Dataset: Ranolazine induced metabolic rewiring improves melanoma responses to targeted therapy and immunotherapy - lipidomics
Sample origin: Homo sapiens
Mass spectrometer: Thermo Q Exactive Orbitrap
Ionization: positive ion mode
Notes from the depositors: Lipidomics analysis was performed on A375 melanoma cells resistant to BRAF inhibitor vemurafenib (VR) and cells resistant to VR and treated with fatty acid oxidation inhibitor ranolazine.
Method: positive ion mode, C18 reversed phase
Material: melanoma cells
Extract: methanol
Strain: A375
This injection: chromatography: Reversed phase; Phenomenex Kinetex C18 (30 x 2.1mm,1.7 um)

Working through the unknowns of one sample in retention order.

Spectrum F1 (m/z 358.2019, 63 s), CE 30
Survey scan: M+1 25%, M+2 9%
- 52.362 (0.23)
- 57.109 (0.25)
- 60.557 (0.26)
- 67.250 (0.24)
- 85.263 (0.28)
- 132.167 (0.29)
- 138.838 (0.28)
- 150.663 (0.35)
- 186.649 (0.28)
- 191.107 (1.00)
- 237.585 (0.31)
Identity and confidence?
Ion formula C21H28NO4+; adduct and structure open. Some main peaks are unassigned, so the spectrum may be mixed.

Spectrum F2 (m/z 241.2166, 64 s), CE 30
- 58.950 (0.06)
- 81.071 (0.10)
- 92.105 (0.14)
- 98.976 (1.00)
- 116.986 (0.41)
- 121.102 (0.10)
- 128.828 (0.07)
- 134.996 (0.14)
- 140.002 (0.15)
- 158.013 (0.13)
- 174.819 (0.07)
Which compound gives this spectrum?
Small ions: 81.071 C6H9+. The spectrum may be mixed.

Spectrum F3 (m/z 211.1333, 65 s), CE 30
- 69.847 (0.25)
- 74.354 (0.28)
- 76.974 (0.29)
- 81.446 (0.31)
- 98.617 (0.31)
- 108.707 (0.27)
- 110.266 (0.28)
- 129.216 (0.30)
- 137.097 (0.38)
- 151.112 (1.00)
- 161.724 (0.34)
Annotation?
Best ion formula, uncertain: C12H19O3+. Some main peaks are unassigned, so the spectrum may be mixed. The spectrum may be mixed.

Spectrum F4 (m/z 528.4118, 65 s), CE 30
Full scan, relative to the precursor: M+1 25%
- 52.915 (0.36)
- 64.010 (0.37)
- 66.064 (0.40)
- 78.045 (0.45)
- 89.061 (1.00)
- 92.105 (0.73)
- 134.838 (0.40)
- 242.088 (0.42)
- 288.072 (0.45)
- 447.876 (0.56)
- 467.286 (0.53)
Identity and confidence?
Ion formula C26H58NO9+; adduct and structure open. A better scan would help confirm this. Some main peaks are unassigned, so the spectrum may be mixed.

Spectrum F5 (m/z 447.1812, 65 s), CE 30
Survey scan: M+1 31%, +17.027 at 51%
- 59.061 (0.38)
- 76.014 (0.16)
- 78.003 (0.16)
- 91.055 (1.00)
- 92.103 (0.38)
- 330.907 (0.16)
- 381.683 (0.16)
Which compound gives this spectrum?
Small ions: 91.055 C7H7+, 59.061 C2H7N2+. Often a marker: 91.055 (benzyl or tropylium); isomers are possible.

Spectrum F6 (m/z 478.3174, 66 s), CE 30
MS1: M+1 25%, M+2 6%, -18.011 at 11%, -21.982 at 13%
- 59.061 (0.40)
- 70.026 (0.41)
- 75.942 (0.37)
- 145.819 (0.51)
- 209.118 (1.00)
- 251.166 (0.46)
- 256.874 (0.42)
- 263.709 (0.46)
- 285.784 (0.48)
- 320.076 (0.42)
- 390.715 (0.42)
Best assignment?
Ion formula C27H44NO6+; adduct and structure open. A better scan would help confirm this. Some main peaks are unassigned, so the spectrum may be mixed.

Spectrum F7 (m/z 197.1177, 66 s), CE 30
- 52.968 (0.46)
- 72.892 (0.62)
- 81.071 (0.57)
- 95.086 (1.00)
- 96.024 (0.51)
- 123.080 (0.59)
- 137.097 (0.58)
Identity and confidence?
Best ion formula, uncertain: C11H17O3+. The spectrum may be mixed.

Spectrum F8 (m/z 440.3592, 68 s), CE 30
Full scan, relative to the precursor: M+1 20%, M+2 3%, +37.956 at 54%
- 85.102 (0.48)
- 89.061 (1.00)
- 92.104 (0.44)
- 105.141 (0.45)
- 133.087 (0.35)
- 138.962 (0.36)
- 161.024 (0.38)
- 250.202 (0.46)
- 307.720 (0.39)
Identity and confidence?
Ion formula C22H50NO7+; adduct and structure open. Likely class: Organooxygen compounds. A better scan would help confirm this.
